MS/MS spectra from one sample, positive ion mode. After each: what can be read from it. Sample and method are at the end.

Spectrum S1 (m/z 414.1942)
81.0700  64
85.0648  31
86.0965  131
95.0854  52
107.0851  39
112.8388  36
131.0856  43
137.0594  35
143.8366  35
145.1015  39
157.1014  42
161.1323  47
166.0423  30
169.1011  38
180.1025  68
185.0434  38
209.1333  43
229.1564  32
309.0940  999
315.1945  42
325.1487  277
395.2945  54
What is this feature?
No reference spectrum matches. Formula: undetermined. Small ions: 95.0854 C7H11+, 86.0965 C5H12N+, 81.0700 C6H9+. It comes off at 212 s.

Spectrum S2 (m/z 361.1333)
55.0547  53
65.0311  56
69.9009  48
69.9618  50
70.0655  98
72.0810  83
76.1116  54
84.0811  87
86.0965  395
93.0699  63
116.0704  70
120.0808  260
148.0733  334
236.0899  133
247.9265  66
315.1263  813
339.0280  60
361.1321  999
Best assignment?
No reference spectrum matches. Formula: undetermined. Small ions: 120.0808 C8H10N+, 86.0965 C5H12N+, 84.0811 C5H10N+, 72.0810 C4H10N+, 70.0655 C4H8N+. It comes off at 184 s.

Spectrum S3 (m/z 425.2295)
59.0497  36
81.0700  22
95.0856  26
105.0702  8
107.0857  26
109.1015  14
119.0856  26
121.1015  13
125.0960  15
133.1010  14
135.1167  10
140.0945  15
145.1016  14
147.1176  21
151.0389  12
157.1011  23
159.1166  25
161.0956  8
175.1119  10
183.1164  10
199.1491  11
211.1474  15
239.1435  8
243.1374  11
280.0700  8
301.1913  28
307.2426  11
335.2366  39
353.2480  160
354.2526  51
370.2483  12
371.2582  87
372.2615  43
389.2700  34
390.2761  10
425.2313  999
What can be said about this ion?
Tentatively Dehydrocholic acid, CC(CCC(=O)O)C1CCC2C3C(=O)CC4CC(=O)CCC4(C)C3CC(=O)C12C or a related isomer (C24H34O5, [M+Na]+). Confidence 0.59. It comes off at 249 s.
Chance of each structure for C24H34O5 [M+Na]+: Dehydrocholic acid, CC(CCC(=O)O)C1CCC2C3C(=O)CC4CC(=O)CCC4(C)C3CC(=O)C12C (0.11); Telocinobufagin, CC12CCC(O)CC1(O)CCC1C2CCC2(C)C(c3ccc(=O)oc3)CCC12O (0.08); Gamabufotalin, CC12CCC(O)CC1CCC1C2C(O)CC2(C)C(c3ccc(=O)oc3)CCC12O (0.08); 12alpha-hydroxybufalin, CC12CCC(O)CC1CCC1C2CC(O)C2(C)C(c3ccc(=O)oc3)CCC12O (0.06); Bufogenin B, CC12CCC(O)CC1CCC1C2CCC2(C)C(c3ccc(=O)oc3)C(O)CC12O (0.05); other (0.62)

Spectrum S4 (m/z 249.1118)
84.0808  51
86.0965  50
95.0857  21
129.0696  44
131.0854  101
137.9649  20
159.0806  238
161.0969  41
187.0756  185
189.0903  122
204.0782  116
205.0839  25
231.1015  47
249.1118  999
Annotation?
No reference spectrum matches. Formula: undetermined. Neutral losses: H2O to 231.1015, C2H4O2 to 189.0903. Small ions: 131.0854 C10H11+, 129.0696 C10H9+, 95.0857 C7H11+, 86.0965 C5H12N+, 84.0808 C5H10N+. It comes off at 180 s.

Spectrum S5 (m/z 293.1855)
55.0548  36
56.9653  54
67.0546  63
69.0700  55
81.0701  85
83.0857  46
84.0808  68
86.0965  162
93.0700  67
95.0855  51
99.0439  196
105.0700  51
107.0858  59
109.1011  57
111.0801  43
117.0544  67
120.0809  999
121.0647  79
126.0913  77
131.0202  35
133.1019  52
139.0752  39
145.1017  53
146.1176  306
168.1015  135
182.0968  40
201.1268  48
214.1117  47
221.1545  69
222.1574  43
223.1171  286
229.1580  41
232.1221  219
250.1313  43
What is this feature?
Ion C16H25N2O3+, likely [M+H]+ of C16H24N2O3; structure open. Likely class: Carboxylic acids and derivatives. Confidence 0.78. It comes off at 201 s.
Chance of each structure for C16H24N2O3 [M+H]+: COC(=O)C(CC(C)C)NC(=O)C(N)Cc1ccccc1 (0.30); COC(=O)C(Cc1ccccc1)NC(=O)C(N)CC(C)C (0.12); other (0.58)

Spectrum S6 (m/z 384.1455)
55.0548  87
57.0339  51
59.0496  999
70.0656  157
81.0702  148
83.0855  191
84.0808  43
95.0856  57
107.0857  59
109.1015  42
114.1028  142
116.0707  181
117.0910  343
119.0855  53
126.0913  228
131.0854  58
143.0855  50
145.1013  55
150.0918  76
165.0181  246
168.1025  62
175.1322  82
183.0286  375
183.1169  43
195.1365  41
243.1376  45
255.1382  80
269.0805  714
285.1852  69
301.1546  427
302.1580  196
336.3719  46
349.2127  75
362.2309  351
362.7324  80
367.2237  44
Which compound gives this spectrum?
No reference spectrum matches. Formula: undetermined. Small ions: 117.0910 C6H13O2+, 116.0707 C5H10NO2+, 83.0855 C6H11+, 70.0656 C4H8N+, 59.0496 C3H7O+. It comes off at 227 s.

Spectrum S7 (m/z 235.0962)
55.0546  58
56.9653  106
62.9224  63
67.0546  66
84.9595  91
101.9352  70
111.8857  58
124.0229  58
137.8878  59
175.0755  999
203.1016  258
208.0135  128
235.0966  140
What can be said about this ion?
Ion formula probably C13H15O4+. Confidence 0.87. It comes off at 208 s.

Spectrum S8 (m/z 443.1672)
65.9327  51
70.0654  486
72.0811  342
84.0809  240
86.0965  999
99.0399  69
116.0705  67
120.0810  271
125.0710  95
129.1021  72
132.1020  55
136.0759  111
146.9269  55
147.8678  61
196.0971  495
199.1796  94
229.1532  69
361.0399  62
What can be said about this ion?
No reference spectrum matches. Candidate ion formulas, none certain: C20H23N6O6+, score 0.14. Small ions: 120.0810 C8H10N+, 86.0965 C5H12N+, 84.0809 C5H10N+, 72.0811 C4H10N+, 70.0654 C4H8N+. It comes off at 181 s.

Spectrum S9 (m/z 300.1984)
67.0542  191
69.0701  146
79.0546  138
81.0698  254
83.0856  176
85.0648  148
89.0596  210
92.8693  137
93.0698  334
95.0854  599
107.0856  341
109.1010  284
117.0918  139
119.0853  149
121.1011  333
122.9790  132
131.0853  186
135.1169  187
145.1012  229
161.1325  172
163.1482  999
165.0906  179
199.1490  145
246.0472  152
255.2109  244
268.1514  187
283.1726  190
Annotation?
Ion formula probably C16H30NO2S+. Confidence 0.83. It comes off at 290 s.

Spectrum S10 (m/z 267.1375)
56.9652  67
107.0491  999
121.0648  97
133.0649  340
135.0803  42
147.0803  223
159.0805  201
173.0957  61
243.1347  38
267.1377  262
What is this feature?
Ion C18H19O2+, likely [M+H]+ of C18H18O2; structure open. Confidence 0.78. It comes off at 222 s.
Chance of each structure for C18H18O2 [M+H]+: 4b,5,6,10b,11,12-hexahydrochrysene-2,8-diol, Oc1ccc2c(c1)CCC1c3ccc(O)cc3CCC21 (0.08); Oc1ccc2c(c1)CCC1(C2)Cc2ccc(O)cc2C1 (0.05); Oc1ccc2c(c1)CC1(CC2)Cc2ccc(O)cc2C1 (0.04); other (0.83)

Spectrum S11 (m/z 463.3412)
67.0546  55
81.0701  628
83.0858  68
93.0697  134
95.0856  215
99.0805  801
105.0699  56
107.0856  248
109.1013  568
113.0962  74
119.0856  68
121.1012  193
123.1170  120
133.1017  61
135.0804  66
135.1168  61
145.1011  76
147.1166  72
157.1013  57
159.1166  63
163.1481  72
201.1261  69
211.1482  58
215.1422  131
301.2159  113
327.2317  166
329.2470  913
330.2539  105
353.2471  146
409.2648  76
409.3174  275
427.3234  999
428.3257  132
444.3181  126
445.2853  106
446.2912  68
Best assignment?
The ion is C28H47O5+. Confidence 1.00. It comes off at 236 s.

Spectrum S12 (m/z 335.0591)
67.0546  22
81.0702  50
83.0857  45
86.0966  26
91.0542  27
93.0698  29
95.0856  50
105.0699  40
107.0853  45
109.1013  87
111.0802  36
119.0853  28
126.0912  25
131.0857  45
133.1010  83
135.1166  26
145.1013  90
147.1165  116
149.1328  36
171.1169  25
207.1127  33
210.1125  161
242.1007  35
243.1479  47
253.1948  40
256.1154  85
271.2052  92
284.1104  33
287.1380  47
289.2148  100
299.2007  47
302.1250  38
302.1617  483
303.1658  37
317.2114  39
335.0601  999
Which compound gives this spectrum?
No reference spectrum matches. Formula: undetermined. Small ions: 145.1013 C11H13+, 133.1010 C10H13+, 109.1013 C8H13+, 95.0856 C7H11+, 81.0702 C6H9+. It comes off at 217 s.

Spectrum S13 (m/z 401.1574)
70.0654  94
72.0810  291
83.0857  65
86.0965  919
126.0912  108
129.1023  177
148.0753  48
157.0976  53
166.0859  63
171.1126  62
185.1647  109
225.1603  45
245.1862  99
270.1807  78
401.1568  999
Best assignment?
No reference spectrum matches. Formula: undetermined. Small ions: 129.1023 C6H13N2O+, 86.0965 C5H12N+, 83.0857 C6H11+, 72.0810 C4H10N+, 70.0654 C4H8N+. It comes off at 177 s.

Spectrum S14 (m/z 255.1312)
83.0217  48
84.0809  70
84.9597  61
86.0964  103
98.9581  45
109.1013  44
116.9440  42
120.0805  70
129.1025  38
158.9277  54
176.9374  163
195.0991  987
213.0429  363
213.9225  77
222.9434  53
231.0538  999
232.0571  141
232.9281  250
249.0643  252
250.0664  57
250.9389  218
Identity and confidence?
Ion formula probably C10H20N2NaO4+. The call may need more than this one scan. Much of the strong signal is not assigned to this ion. It comes off at 158 s.

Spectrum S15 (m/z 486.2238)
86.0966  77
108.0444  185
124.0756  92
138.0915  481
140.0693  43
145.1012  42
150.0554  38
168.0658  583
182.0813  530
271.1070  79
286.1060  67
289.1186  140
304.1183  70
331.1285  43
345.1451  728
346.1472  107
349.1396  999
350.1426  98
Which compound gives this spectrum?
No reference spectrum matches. Candidate ion formulas, none certain: C25H32N3O7+, score 0.08. Small ions: 168.0658 C8H10NO3+, 138.0915 C8H12NO+, 108.0444 C6H6NO+, 86.0966 C5H12N+. It comes off at 215 s.

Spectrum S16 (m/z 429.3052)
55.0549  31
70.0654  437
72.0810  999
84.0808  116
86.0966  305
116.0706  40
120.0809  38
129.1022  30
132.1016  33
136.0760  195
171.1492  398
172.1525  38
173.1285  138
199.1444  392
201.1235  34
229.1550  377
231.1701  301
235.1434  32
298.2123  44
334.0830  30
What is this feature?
Ion C21H41N4O5+, likely [M+H]+ of C21H40N4O5; structure open. This scan alone may not settle the call. Confidence 0.83. It comes off at 176 s.

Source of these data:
Species: Rattus norvegicus
Mass spectrometer: maXis
Preparation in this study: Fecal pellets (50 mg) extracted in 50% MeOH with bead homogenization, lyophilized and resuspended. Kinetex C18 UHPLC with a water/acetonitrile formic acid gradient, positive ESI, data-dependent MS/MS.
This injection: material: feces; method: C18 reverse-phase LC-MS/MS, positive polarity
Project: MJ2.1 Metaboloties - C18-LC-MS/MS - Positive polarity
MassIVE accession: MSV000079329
